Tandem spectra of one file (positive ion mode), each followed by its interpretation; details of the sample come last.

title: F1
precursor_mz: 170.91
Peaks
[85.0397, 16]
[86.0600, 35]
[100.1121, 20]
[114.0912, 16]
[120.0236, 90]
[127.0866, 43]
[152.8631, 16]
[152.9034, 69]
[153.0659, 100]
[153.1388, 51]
Not annotated. Retention 21.8 min.

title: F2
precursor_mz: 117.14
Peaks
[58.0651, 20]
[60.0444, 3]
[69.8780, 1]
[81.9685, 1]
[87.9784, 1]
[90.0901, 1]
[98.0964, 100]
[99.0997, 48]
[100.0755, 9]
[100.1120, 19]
Small ions: 100.1120 C6H14N+, 58.0651 C3H8N+. Retention 21.8 min.

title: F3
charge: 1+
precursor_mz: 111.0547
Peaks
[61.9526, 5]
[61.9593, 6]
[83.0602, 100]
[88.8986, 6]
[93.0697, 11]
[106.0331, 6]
Small ions: 83.0602 C4H7N2+. Retention 21.5 min.

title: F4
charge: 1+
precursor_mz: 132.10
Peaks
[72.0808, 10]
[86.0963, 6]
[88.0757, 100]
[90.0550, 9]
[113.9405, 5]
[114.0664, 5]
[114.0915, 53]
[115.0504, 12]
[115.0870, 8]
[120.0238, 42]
Small ions: 90.0550 C3H8NO2+, 88.0757 C4H10NO+, 86.0963 C5H12N+, 72.0808 C4H10N+. Retention 21.7 min.

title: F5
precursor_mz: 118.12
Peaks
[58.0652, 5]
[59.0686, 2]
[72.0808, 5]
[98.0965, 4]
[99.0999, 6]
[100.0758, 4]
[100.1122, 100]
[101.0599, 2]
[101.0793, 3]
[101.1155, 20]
Small ions: 58.0652 C3H8N+. Retention 21.7 min.

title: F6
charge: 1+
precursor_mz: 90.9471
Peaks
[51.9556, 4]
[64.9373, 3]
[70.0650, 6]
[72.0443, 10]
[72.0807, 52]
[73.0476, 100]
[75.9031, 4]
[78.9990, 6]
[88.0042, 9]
Reads as siloxane background ion. Retention 21.6 min.

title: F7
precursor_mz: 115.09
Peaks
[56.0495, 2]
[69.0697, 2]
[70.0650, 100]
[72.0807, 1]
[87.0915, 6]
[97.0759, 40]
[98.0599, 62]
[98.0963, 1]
Unknown. Retention 21.5 min.

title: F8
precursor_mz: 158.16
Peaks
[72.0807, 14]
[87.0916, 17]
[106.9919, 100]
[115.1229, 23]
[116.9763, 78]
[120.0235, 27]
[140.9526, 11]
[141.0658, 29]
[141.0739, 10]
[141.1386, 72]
Not annotated. Retention 21.6 min.

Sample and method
Source given for the study: environmental samples
Mass spectrometer: LTQ Orbitrap Velos Pro
Health: hydraulic fracturing impacted
Setting: Alex Branch stream
Time: day 14
Treatment: DBNPA biocide
Material: stream water
Microcosm type: abiotic
Project: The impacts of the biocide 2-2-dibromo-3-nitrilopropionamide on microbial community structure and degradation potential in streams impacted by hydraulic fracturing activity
